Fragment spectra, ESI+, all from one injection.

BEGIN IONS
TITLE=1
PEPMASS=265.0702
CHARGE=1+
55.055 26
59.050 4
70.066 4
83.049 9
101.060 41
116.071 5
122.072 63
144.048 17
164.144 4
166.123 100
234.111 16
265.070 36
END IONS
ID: Ion formula C12H10N4NaO2+; adduct and structure open. This ion alone may not settle the call. Retention time: 181 s.

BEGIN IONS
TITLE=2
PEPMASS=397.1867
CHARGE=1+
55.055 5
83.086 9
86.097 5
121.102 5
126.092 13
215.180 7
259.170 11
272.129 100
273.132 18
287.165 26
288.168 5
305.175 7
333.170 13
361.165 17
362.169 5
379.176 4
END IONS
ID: Ion formula C20H29O8+; adduct and structure open. A better scan would help confirm this. Some main peaks are unassigned, so the spectrum may be mixed. Retention time: 181 s.

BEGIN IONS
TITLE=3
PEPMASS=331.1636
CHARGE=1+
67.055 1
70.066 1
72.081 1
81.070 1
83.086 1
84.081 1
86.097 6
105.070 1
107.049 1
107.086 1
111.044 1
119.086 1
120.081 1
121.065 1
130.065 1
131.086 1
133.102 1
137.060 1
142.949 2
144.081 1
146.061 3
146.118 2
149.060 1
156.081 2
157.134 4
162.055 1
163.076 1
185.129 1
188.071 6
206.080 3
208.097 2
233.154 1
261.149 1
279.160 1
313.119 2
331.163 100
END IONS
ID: Tentative composition C16H24N2NaO4+. A better scan would help confirm this. Retention time: 181 s.
Assigned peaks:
67.055 = C5H7+
70.066 = C4H8N+
72.081 = C4H10N+
81.070 = C6H9+
83.086 = C6H11+
84.081 = C5H10N+
86.097 = C5H12N+
105.070 = C8H9+
107.049 = C7H7O+
107.086 = C8H11+
111.044 = C6H7O2+
119.086 = C9H11+
120.081 = C8H10N+
121.065 = C8H9O+
130.065 = C9H8N+
131.086 = C10H11+
133.102 = C10H13+
137.060 = C8H9O2+
144.081 = C10H10N+
146.061 = C9H8NO+
146.118 = C7H16NO2+
149.060 = C9H9O2+
156.081 = C11H10N+
157.134 = C8H17N2O+
162.055 = C9H8NO2+
163.076 = C10H11O2+
185.129 = C9H17N2O2+
188.071 = C11H10NO2+
206.080 = C9H13NNaO3+
208.097 = C11H14NO3+
233.154 = C15H21O2+ (CH3N2NaO2 lost)
261.149 = C16H21O3+ (H3N2NaO lost)
279.160 = C16H23O4+ (HN2Na lost)
331.163 = C16H24N2NaO4+ precursor

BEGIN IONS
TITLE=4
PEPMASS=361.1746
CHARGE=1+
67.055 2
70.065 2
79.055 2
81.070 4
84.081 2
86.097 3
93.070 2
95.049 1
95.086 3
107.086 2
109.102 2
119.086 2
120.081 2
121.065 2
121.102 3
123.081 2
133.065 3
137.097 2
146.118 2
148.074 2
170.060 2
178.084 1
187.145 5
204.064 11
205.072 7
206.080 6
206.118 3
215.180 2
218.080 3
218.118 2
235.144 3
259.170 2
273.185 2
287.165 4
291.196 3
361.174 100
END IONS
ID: Tentative composition C17H26N2NaO5+. This ion alone may not settle the call. Retention time: 182 s.
Assigned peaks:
67.055 = C5H7+
70.065 = C4H8N+
79.055 = C6H7+
81.070 = C6H9+
84.081 = C5H10N+
86.097 = C5H12N+
93.070 = C7H9+
95.049 = C6H7O+
95.086 = C7H11+
107.086 = C8H11+
109.102 = C8H13+
119.086 = C9H11+
120.081 = C8H10N+
121.065 = C8H9O+
121.102 = C9H13+
123.081 = C8H11O+
133.065 = C9H9O+
137.097 = C9H13O+
146.118 = C7H16NO2+
148.074 = C7H11NNaO+
170.060 = C11H8NO+
178.084 = C8H13NNaO2+
187.145 = C9H19N2O2+
204.064 = C9H11NNaO3+
205.072 = C9H12NNaO3+•
206.080 = C9H13NNaO3+
206.118 = C12H16NO2+
215.180 = C16H23+
218.080 = C10H13NNaO3+
218.118 = C13H16NO2+
235.144 = C13H19N2O2+
361.174 = C17H26N2NaO5+ precursor

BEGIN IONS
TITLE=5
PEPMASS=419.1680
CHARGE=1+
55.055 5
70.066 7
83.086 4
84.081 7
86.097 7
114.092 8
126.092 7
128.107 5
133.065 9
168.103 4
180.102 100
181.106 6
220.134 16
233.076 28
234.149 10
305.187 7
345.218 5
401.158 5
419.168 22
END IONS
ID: Tentative composition C20H28NaO8+. This ion alone may not settle the call. Some main peaks are unassigned, so the spectrum may be mixed. Retention time: 182 s.

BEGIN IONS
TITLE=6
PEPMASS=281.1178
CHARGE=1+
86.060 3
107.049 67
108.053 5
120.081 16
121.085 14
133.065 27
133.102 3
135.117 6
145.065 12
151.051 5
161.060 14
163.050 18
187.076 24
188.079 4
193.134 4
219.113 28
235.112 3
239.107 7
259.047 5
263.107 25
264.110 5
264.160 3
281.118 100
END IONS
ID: Mass differences fit H2O to 263.107, C2H2O to 239.107. Low-mass fragments fit 120.081 C8H10N+, 107.049 C7H7O+. Retention time: 183 s.

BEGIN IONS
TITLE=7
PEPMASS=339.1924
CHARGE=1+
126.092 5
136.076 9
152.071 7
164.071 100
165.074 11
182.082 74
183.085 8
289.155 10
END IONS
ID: Tentative composition C17H27N2O5+. This ion alone may not settle the call. Retention time: 183 s.
Assigned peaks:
126.092 = C7H12NO+
136.076 = C8H10NO+
152.071 = C8H10NO2+
164.071 = C9H10NO2+
182.082 = C9H12NO3+
289.155 = C16H21N2O3+ (CH6O2 lost)

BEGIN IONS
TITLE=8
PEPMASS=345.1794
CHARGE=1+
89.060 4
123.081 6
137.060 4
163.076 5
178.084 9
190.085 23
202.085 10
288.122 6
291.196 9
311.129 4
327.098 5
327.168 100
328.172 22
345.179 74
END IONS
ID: Mass differences fit H2O to 327.168. Low-mass fragments fit 123.081 C8H11O+. Candidate ion formulas, none certain: C17H26N2NaO4+ (score 0.24, explains 73%). Retention time: 183 s.

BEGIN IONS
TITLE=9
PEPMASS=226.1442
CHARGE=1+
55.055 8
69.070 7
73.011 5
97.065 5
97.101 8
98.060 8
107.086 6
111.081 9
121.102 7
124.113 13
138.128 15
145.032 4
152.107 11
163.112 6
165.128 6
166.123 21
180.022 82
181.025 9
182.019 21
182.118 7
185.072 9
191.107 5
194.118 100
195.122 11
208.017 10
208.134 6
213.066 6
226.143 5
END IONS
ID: Ion C12H20NO3+, likely [M+H]+ of C12H19NO3; structure open. Retention time: 184 s.
Assigned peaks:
55.055 = C4H7+
69.070 = C5H9+
97.065 = C6H9O+
97.101 = C7H13+
98.060 = C5H8NO+
107.086 = C8H11+
111.081 = C7H11O+
121.102 = C9H13+
124.113 = C8H14N+
138.128 = C9H16N+ (C3H4O3 lost)
152.107 = C9H14NO+ (C3H6O2 lost)
163.112 = C11H15O+ (CH5NO2 lost)
165.128 = C11H17O+ (CH3NO2 lost)
166.123 = C10H16NO+ (C2H4O2 lost)
182.118 = C10H16NO2+ (C2H4O lost)
191.107 = C12H15O2+ (H2O + NH3 lost)
194.118 = C11H16NO2+ (CH4O lost)
208.134 = C12H18NO2+ (H2O lost)
226.143 = C12H20NO3+ precursor

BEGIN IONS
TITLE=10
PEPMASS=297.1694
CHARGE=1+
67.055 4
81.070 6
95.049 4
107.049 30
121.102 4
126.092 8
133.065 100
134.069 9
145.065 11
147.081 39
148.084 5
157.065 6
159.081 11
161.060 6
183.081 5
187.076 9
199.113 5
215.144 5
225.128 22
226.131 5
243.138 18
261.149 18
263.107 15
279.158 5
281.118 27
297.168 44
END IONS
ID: Mass differences fit 2 H2O to 261.149, 3 H2O to 243.138. Candidate ion formulas, none certain: C16H25O5+ (score 0.76, explains 71%). The first would be C16H24O5 as [M+H]+. Under C16H25O5+: peaks explained: 261.149 C16H21O3+, 243.138 C16H19O2+, 225.128 C16H17O+, 215.144 C15H19O+, 199.113 C14H15O+, 183.081 C13H11O+, 161.060 C10H9O2+, 159.081 C11H11O+, 157.065 C11H9O+, 147.081 C10H11O+, 145.065 C10H9O+, 133.065 C9H9O+, 121.102 C9H13+, 107.049 C7H7O+, 95.049 C6H7O+, 81.070 C6H9+, 67.055 C5H7+. Retention time: 184 s.

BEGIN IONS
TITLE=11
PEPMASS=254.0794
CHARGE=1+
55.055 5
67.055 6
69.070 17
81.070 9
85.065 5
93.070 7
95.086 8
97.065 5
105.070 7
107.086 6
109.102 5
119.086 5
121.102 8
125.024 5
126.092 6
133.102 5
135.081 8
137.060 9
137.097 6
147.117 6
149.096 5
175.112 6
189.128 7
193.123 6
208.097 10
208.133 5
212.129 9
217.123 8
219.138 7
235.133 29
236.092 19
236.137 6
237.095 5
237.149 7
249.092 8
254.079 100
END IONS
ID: Ion formula C13H13NNaO3+; adduct and structure open. This ion alone may not settle the call. Retention time: 184 s.

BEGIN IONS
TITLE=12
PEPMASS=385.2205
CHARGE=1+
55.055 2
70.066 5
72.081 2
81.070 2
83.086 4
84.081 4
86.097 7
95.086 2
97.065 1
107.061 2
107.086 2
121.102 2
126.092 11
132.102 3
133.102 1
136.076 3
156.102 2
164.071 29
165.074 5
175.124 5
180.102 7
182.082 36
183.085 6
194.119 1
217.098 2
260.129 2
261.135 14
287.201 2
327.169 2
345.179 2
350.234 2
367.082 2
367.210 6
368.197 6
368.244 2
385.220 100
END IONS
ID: Mass differences fit H2O to 367.210. Low-mass fragments fit 136.076 C8H10NO+, 132.102 C6H14NO2+, 126.092 C7H12NO+, 107.086 C8H11+, 95.086 C7H11+, 86.097 C5H12N+, 84.081 C5H10N+, 83.086 C6H11+, 81.070 C6H9+, 72.081 C4H10N+, 70.066 C4H8N+, 55.055 C4H7+. Retention time: 185 s.

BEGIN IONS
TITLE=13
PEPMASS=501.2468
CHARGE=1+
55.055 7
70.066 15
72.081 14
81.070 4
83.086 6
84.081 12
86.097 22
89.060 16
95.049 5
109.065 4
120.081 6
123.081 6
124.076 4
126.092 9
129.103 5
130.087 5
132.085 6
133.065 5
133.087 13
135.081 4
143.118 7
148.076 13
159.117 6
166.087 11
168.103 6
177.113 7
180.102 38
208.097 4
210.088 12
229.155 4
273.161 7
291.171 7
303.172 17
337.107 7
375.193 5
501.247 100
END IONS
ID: Low-mass fragments fit 168.103 C9H14NO2+, 159.117 C12H15+, 143.118 C7H15N2O+, 135.081 C9H11O+, 133.087 C6H13O3+, 130.087 C6H12NO2+, 129.103 C6H13N2O+, 126.092 C7H12NO+, 124.076 C7H10NO+, 123.081 C8H11O+, 120.081 C8H10N+, 109.065 C7H9O+, 95.049 C6H7O+, 89.060 C4H9O2+, 86.097 C5H12N+, 84.081 C5H10N+, 83.086 C6H11+, 81.070 C6H9+, 72.081 C4H10N+, 70.066 C4H8N+, 55.055 C4H7+. Candidate ion formulas, none certain: C24H33N6O6+ (score 0.27, explains 96%). Retention time: 186 s.

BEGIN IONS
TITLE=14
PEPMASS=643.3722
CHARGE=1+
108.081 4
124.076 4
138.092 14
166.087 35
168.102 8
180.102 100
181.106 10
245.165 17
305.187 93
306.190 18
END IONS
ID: Low-mass fragments fit 166.087 C9H12NO2+, 138.092 C8H12NO+. Retention time: 187 s.

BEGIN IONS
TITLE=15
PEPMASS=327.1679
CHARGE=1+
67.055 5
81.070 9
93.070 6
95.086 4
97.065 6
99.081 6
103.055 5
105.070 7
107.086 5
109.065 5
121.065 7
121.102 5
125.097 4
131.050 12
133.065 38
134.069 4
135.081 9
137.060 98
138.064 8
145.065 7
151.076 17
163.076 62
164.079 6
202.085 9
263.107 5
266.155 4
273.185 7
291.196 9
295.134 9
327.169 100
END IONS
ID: Tentative composition C17H24N2NaO3+. This ion alone may not settle the call. Retention time: 187 s.
Assigned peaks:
67.055 = C5H7+
81.070 = C6H9+
93.070 = C7H9+
95.086 = C7H11+
97.065 = C6H9O+
99.081 = C6H11O+
103.055 = C8H7+
105.070 = C8H9+
107.086 = C8H11+
109.065 = C7H9O+
121.065 = C8H9O+
121.102 = C9H13+
125.097 = C8H13O+
131.050 = C9H7O+
133.065 = C9H9O+
135.081 = C9H11O+
137.060 = C8H9O2+
145.065 = C10H9O+
151.076 = C9H11O2+
163.076 = C10H11O2+
202.085 = C10H13NNaO2+
327.169 = C17H24N2NaO3+ precursor

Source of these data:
Source: Homo sapiens
Acquired on: Q Exactive
Extract: methanol-water (1:1)
Material: feces
Method: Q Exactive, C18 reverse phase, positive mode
Material form: lyophilized
Treatment: vegan diet
Project: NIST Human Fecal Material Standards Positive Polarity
